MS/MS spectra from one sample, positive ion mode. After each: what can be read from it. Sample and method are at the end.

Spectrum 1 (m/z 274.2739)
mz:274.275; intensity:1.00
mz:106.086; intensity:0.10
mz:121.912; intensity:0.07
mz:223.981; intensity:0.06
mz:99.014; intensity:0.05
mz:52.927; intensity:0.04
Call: The ion is C16H36NO2+. RT = 8.4 min

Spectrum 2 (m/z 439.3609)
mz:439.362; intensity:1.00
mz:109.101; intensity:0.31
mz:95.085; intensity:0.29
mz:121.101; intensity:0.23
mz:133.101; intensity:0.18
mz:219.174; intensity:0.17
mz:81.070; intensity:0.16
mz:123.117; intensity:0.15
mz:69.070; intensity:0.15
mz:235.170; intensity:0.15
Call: Small ions: 133.101 C10H13+, 123.117 C9H15+, 121.101 C9H13+, 109.101 C8H13+, 95.085 C7H11+, 81.070 C6H9+, 69.070 C5H9+. RT = 6.8 min

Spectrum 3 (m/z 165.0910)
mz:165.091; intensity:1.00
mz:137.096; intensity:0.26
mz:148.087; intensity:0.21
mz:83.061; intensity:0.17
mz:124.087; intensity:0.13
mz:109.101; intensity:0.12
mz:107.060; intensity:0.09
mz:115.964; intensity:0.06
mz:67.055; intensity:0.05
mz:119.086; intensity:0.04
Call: C10H13O2+; most likely C10H12O2 as [M+H]+. No structure assigned. RT = 7.1 min

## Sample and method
Source: Homo sapiens
MS platform: Q Exactive
Sample: material: feces swab; extract: ethanol-water (9:1); time: day 4; clinical group: Staphylococcus aureus device infection; method: C18 reverse phase, positive ESI, Q Exactive; treatment: bacteriophage therapy with antibiotics
Project: Bacteriophage
